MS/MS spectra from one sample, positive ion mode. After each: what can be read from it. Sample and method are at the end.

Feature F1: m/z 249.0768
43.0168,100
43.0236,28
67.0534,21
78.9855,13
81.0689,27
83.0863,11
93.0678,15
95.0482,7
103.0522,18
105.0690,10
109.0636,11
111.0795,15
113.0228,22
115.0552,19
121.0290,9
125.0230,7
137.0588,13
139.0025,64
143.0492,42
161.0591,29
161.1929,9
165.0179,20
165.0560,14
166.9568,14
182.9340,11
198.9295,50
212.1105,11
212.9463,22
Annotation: Ion formula probably C13H13O5+. RT 142 s.
Peak assignments: 43.0168 C2H3O+ | 67.0534 C5H7+ | 81.0689 C6H9+ | 95.0482 C6H7O+ | 105.0690 C8H9+ | 109.0636 C7H9O+ | 113.0228 C5H5O3+ | 125.0230 C6H5O3+ | 137.0588 C8H9O2+ | 143.0492 C10H7O+ | 161.0591 C10H9O2+ (loss of C3H4O3) | 165.0179 C8H5O4+ (loss of C5H8O)

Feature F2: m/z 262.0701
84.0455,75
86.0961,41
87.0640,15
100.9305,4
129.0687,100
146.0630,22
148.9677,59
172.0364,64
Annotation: Ion formula probably C11H13NNaO5+. A better scan would help confirm this. RT 148 s.

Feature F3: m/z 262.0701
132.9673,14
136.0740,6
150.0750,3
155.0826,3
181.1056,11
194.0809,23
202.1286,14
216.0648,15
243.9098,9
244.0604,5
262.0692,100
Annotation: Ion formula probably C11H13NNaO5+. A better scan would help confirm this. RT 148 s.

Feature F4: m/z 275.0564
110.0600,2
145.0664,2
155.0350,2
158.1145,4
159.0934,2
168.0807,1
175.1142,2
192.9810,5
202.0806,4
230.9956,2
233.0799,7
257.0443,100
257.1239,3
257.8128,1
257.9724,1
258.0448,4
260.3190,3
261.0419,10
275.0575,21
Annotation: C14H11O6+; most likely C14H10O6 as [M+H]+. No structure assigned. RT 150 s.
Peak assignments: 257.0443 C14H9O5+ (loss of H2O)
Structure candidates for C14H10O6 [M+H]+, most likely first: Swertianin, COc1cc(O)c2c(=O)c3c(O)c(O)ccc3oc2c1, p=0.13 | none of these, p=0.87

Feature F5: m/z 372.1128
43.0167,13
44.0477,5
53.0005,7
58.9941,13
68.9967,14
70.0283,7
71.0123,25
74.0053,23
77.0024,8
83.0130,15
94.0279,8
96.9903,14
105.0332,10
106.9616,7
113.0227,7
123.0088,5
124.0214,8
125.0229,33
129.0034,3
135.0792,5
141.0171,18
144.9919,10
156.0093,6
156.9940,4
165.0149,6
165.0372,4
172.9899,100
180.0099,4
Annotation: C16H22NO7S+; most likely C16H21NO7S as [M+H]+. No structure assigned. A better scan would help confirm this. RT 156 s.
Peak assignments: 58.9941 C2H3S+ | 68.9967 C3HO2+ | 70.0283 C3H4NO+ | 71.0123 C3H3O2+ | 74.0053 C2H4NS+ | 83.0130 C4H3O2+ | 94.0279 C5H4NO+ | 105.0332 C7H5O+ | 113.0227 C5H5O3+ | 124.0214 C6H6NS+ | 125.0229 C6H5O3+ | 135.0792 C9H11O+ | 141.0171 C6H5O4+ | 172.9899 C6H5O4S+ | 180.0099 C8H6NO2S+

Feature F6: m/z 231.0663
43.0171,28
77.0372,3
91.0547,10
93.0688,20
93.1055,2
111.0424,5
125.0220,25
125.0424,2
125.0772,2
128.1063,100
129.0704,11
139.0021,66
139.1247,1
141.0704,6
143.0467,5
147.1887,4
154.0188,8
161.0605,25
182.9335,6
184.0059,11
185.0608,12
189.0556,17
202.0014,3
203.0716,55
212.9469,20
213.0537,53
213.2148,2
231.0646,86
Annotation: Ion formula probably C13H11O4+. A better scan would help confirm this. RT 139 s.

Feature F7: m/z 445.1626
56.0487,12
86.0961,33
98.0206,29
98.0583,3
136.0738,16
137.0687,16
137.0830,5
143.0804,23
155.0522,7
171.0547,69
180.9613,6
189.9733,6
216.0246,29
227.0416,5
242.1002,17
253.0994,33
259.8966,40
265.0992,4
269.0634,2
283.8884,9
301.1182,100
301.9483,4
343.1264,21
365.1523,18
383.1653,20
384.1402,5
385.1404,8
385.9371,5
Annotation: Ion formula probably C17H30N2NaO8S+. This ion alone may not settle the call. RT 146 s.
Peak assignments: 56.0487 C3H6N+ | 86.0961 C5H12N+ | 98.0206 C2H5NNaO2+ | 136.0738 C6H11NNaO+ | 137.0687 C5H10N2NaO+ | 143.0804 C6H11N2O2+ | 155.0522 C8H11OS+ | 253.0994 C12H17N2O2S+ | 265.0992 C7H18N2NaO7+ | 383.1653 C17H28NaO8+ (loss of H2N2S)

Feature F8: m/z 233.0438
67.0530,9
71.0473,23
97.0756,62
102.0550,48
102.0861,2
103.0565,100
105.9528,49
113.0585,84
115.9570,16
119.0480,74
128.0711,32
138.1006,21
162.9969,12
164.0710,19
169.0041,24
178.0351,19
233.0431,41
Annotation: Ion formula probably C5H14O8P+. A better scan would help confirm this. Much of the strong signal is not assigned to this ion. RT 137 s.

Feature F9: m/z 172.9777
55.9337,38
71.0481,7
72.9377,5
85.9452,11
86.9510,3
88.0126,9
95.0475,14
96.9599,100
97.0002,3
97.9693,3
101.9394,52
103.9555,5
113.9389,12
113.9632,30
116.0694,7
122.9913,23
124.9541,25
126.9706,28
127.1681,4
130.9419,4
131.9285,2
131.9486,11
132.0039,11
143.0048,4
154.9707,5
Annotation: Likely inorganic or metal-containing ion. RT 152 s.

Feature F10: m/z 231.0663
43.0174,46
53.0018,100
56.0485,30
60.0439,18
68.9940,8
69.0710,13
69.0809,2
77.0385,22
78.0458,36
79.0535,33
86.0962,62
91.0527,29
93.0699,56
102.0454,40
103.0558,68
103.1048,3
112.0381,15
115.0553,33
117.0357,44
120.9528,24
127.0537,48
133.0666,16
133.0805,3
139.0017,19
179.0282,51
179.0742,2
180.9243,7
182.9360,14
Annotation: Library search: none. No formula scored well. Low-mass fragments fit 127.0537 C10H7+, 93.0699 C7H9+, 79.0535 C6H7+, 77.0385 C6H5+, 43.0174 C2H3O+. RT 139 s.

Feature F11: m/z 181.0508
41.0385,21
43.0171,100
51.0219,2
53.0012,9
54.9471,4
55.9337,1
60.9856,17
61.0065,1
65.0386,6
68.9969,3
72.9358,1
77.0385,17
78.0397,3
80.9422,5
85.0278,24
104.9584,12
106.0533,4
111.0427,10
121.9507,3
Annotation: C9H9O4+; most likely C9H8O4 as [M+H]+. No structure assigned. A better scan would help confirm this. RT 137 s.
Peak assignments: 41.0385 C3H5+ | 43.0171 C2H3O+ | 53.0012 C3HO+ | 65.0386 C5H5+ | 77.0385 C6H5+ | 85.0278 C4H5O2+ (loss of C5H4O2) | 111.0427 C6H7O2+ (loss of C3H2O2)
Structure candidates for C9H8O4 [M+H]+, most likely first: 4-acetoxybenzoic acid, CC(=O)Oc1ccc(C(=O)O)cc1, p=0.07 | 2-methyl-7,8-dihydropyrano[3,2-b]pyran-4,6-dione, Cc1cc(=O)c2c(o1)CCC(=O)O2, p=0.04 | 5-(2-methyl-1,3-dioxol-2-yl)furan-2-carbaldehyde, CC1(c2ccc(C=O)o2)OC=CO1, p=0.03 | none of these, p=0.86

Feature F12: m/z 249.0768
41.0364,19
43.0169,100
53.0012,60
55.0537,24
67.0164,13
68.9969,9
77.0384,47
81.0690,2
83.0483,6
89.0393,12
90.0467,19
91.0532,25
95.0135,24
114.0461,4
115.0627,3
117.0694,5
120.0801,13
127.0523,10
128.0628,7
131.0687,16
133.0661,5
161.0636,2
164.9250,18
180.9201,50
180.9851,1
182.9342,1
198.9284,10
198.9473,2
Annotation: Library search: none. No formula scored well. Low-mass fragments fit 120.0801 C8H10N+, 117.0694 C9H9+, 91.0532 C7H7+, 77.0384 C6H5+, 55.0537 C4H7+, 43.0169 C2H3O+. Commonly read as 91.0532 (benzyl or tropylium), though other structures fit. RT 142 s.

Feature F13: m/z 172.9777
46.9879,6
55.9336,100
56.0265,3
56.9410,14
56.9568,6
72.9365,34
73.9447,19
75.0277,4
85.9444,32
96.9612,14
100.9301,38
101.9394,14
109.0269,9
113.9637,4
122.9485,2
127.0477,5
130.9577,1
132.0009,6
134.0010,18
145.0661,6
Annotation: Likely inorganic or metal-containing ion. RT 153 s.

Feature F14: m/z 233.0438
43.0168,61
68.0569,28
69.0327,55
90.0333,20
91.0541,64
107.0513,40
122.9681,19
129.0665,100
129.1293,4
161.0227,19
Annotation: Ion formula probably C5H14O8P+. A better scan would help confirm this. RT 137 s.

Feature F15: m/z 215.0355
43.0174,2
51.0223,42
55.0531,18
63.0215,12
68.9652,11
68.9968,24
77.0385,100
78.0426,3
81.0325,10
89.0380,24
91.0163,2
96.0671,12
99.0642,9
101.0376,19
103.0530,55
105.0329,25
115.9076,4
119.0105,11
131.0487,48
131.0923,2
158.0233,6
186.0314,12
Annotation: Ion formula probably C12H7O4+. RT 151 s.

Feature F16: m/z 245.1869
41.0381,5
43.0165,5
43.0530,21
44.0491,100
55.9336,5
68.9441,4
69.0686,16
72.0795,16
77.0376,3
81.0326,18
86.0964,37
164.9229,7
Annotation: [M+H]+ of C12H24N2O3; a weak lead is Leucylleucine, CC(C)CC(N)C(=O)NC(CC(C)C)C(=O)O or something close to it. Likely class: Carboxylic acids and derivatives. RT 148 s.
Peak assignments: 41.0381 C3H5+ | 44.0491 C2H6N+ | 81.0326 C5H5O+ | 86.0964 C5H12N+
Structure candidates for C12H24N2O3 [M+H]+, most likely first: Leucylleucine, CC(C)CC(N)C(=O)NC(CC(C)C)C(=O)O, p=0.68 | H-Leu-Ile-OH, CCC(C)C(NC(=O)C(N)CC(C)C)C(=O)O, p=0.04 | none of these, p=0.28

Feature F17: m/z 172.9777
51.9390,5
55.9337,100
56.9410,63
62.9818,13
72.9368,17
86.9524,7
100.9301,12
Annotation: Likely inorganic or metal-containing ion. RT 153 s.

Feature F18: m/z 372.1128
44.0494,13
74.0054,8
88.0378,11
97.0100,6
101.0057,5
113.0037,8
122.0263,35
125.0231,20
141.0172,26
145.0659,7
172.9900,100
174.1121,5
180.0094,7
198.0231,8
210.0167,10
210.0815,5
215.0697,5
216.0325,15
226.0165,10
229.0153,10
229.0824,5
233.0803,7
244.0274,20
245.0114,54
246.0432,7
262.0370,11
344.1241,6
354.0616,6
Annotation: C16H22NO7S+; most likely C16H21NO7S as [M+H]+. No structure assigned. RT 156 s.
Peak assignments: 44.0494 C2H6N+ | 74.0054 C2H4NS+ | 97.0100 C5H5S+ | 101.0057 C4H5OS+ | 122.0263 C3H8NO2S+ | 125.0231 C6H5O3+ | 141.0172 C6H5O4+ | 172.9900 C6H5O4S+ | 174.1121 C8H16NO3+ | 215.0697 C13H11O3+ | 216.0325 C8H10NO4S+ | 226.0165 C9H8NO4S+ | 229.0153 C9H9O5S+ | 233.0803 C13H13O4+ | 244.0274 C9H10NO5S+ | 245.0114 C9H9O6S+ | 246.0432 C9H12NO5S+ | 262.0370 C9H12NO6S+

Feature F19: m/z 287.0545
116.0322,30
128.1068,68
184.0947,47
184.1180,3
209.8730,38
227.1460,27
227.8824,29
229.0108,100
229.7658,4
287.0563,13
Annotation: Ion formula C13H12NaO6+; adduct and structure open. This ion alone may not settle the call. Much of the strong signal is not assigned to this ion. RT 155 s.

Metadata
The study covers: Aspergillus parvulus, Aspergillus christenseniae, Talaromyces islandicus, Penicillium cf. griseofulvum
MS platform: 6545 Q-TOF LC/MS
Study design: Screening of filamentous fungi for production of quinones (toluquinone, terreic acid, anthraquinones) on several agar and liquid media. Extracts of colonies, agar or supernatant were analysed by UHPLC-DAD-QTOF MS to see which strains and media yield the quinones.
Study: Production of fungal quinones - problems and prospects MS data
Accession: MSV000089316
